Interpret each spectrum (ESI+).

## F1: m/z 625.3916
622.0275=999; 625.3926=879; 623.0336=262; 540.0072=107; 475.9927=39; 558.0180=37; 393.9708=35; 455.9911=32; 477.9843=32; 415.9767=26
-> Ion formula C32H58NaO10+; adduct and structure open. This ion alone may not settle the call. Much of the strong signal is not assigned to this ion. Retention time: 11.6 min.

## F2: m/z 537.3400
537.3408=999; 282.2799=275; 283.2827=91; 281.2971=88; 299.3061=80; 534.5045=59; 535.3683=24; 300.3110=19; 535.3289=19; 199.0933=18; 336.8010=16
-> Tentative composition C28H50NaO8+. This ion alone may not settle the call. Retention time: 11.6 min.

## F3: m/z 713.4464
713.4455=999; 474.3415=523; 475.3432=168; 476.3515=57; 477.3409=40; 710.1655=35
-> Tentative composition C36H66NaO12+. This ion alone may not settle the call. Retention time: 11.7 min.

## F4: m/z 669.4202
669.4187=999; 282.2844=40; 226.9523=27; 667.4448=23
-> Tentative composition C34H62NaO11+. This ion alone may not settle the call. Retention time: 11.7 min.

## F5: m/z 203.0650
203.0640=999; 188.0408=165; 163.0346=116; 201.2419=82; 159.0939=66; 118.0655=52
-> Tentative composition C11H11N2S+. A better scan would help confirm this. Retention time: 11.8 min.
Peaks: m/z 118.0655 C8H8N+ (loss of C3H3NS); m/z 163.0346 C8H7N2S+ (loss of C3H4); m/z 188.0408 C10H8N2S+•; m/z 203.0640 precursor
Candidates for C11H10N2S [M+H]+, with the chance of each: 0.07 1,6-dimethyl-[1,3]thiazolo[3,2-a]benzimidazole, Cc1ccc2c(c1)nc1scc(C)n12; 0.03 Cc1ccc2nc3scc(C)n3c2c1 (in silico); 0.90 something else

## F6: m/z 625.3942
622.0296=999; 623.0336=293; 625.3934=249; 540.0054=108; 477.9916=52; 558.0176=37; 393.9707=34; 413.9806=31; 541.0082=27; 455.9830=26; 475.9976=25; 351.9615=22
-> Ion formula C32H58NaO10+; adduct and structure open. This ion alone may not settle the call. Much of the strong signal is not assigned to this ion. Retention time: 12.1 min.

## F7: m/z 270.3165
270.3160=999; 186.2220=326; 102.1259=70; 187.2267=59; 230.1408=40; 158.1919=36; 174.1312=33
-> Ion formula C18H40N+; adduct and structure open. Class: Organonitrogen compounds. A better scan would help confirm this. Retention time: 12.1 min.
Peaks: m/z 158.1919 C10H24N+; m/z 186.2220 C12H28N+ (loss of C6H12); m/z 270.3160 precursor

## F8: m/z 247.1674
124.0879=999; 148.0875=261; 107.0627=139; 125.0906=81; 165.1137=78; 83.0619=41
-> Tentative composition C12H19N6+. Retention time: 12.2 min.
Peaks: m/z 83.0619 C4H7N2+; m/z 124.0879 C6H10N3+; m/z 148.0875 C8H10N3+ (loss of C4H9N3); m/z 165.1137 C8H13N4+ (loss of C4H6N2)

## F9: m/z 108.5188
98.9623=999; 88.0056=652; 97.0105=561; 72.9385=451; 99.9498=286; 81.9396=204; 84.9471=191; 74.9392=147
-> Likely inorganic or metal-containing ion. Retention time: 12.2 min.

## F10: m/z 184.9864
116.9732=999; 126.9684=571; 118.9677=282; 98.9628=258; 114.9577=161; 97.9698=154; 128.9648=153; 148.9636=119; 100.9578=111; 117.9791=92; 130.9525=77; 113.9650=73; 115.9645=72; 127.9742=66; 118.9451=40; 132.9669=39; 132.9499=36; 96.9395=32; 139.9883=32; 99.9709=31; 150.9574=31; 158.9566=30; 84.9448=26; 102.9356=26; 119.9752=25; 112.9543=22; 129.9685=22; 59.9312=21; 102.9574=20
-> Likely inorganic or metal-containing ion. Retention time: 12.2 min.

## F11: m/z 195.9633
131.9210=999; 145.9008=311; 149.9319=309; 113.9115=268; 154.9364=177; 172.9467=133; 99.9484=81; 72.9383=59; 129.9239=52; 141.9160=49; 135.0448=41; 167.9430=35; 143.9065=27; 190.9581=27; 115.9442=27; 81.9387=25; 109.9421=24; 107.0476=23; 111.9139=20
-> Likely inorganic or metal-containing ion. Retention time: 12.3 min.

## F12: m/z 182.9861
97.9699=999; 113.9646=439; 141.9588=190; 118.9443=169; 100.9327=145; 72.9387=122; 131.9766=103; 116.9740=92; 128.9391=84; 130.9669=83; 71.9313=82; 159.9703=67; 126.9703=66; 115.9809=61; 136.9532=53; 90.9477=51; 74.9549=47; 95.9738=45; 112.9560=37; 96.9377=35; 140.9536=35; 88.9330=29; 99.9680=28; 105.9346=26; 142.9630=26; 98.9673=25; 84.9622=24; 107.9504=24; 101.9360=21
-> Likely inorganic or metal-containing ion. Retention time: 12.3 min.

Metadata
Organism: Homo sapiens
Mass spectrometer: maXis
Preparation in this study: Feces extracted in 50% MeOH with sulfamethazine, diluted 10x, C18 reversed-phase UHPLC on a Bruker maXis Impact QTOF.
Material: feces
Clinical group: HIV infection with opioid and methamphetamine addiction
Method: C18 RP-UHPLC, Bruker maXis Impact
Extract: 50% methanol
Treatment: with buffer
Project: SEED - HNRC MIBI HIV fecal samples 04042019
